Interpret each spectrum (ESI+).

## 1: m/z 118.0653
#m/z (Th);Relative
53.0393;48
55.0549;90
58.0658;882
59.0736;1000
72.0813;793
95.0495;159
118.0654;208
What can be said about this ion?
Composition C8H8N+; not identified further. Observed at 5.9 min.

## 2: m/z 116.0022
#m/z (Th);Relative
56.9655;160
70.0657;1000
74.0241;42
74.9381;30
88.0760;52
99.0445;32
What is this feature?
No confident match or formula. Observed at 6.0 min.

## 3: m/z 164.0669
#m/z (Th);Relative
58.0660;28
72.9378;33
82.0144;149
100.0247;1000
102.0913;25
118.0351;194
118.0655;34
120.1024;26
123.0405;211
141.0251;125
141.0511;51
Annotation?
Likely magnesium adduct ion: MgC6H10N3O+. Observed at 5.9 min.

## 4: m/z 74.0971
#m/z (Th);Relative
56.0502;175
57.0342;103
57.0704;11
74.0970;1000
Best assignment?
Best ion formula, uncertain: C4H12N+. Observed at 6.0 min.

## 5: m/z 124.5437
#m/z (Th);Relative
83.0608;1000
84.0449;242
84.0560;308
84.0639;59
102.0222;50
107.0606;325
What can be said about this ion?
No confident match or formula. Observed at 6.1 min.

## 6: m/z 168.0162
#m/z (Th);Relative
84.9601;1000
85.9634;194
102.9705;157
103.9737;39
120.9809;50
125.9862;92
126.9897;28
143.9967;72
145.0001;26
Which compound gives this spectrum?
Likely inorganic or metal-containing ion. Observed at 6.1 min.

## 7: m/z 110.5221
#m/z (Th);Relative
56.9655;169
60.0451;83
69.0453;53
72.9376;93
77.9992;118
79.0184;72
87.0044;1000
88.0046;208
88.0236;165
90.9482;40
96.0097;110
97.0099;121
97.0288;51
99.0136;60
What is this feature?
Not annotated. Observed at 6.2 min.

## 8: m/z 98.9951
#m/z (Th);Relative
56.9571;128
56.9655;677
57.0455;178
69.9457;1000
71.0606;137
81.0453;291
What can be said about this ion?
Likely inorganic or metal-containing ion. This scan alone may not settle the call. Observed at 6.2 min.

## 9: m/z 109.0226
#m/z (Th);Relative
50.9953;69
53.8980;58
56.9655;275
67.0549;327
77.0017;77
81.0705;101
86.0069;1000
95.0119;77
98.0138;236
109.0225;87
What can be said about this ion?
Not annotated. Observed at 6.1 min.

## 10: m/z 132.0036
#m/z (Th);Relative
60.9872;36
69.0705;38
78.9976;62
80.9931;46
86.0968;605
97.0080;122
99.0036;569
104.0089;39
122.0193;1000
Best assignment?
Likely magnesium adduct ion: MgC4H5O2Na+. Observed at 6.0 min.

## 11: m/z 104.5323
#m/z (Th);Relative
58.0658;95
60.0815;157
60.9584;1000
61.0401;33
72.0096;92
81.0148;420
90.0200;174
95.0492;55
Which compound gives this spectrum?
Not annotated. Observed at 6.0 min.

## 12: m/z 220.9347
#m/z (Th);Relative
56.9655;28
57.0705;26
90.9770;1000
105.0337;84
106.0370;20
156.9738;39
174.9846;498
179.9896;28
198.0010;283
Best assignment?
Likely inorganic or metal-containing ion. Observed at 6.0 min.

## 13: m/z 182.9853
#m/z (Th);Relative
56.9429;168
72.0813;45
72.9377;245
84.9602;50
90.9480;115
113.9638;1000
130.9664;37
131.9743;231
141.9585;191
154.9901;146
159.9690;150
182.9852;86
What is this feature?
Likely inorganic or metal-containing ion. Observed at 6.2 min.

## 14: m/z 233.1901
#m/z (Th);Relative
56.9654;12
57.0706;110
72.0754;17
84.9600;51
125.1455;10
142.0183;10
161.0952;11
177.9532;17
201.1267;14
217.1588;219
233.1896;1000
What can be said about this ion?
Composition C16H25O+; not identified further. This scan alone may not settle the call. Observed at 5.9 min.
Annotated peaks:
- m/z 233.1896 precursor
- m/z 217.1588 C15H21O+ loss of CH4
- m/z 57.0706 C4H9+

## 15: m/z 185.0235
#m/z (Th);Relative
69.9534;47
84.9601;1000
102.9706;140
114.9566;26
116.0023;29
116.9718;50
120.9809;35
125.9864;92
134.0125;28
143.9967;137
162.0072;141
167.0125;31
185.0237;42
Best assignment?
Likely calcium adduct ion: CaC5H9N2O3+. Observed at 5.9 min.

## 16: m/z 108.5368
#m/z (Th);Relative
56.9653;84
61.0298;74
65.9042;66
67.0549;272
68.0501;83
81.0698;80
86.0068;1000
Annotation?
No confident match or formula. Observed at 6.1 min.

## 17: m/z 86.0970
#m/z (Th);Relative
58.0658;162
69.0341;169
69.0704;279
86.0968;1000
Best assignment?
Likely formula C5H11N ([M+H]+, ion C5H12N+). Observed at 6.1 min.
Chance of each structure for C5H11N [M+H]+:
- Piperidine, C1CCNCC1 20%
- 3-methylbutan-1-imine, CC(C)CC=N 10%
- 2-methylbutan-1-imine, CCC(C)C=N 4%
- other 66%
Annotated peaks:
- m/z 86.0968 precursor
- m/z 69.0704 C5H9+ loss of NH3
- m/z 58.0658 C3H8N+ loss of C2H4

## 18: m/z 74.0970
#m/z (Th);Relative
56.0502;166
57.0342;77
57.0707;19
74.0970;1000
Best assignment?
Best ion formula, uncertain: C4H12N+. Observed at 6.2 min.

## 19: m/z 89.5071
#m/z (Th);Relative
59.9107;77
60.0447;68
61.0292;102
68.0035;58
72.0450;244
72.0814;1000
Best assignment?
No annotation. Observed at 6.0 min.

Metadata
Mass spectrometer: Q Exactive Plus
Study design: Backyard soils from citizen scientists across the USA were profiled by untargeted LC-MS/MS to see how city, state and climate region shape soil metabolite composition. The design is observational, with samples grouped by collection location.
Setting: city: Blue Springs
Method: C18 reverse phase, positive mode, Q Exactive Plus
State: MO
Extract: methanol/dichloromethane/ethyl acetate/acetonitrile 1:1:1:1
Material: backyard soil
Study: Universtiy of Oklahoma USA soils 2019
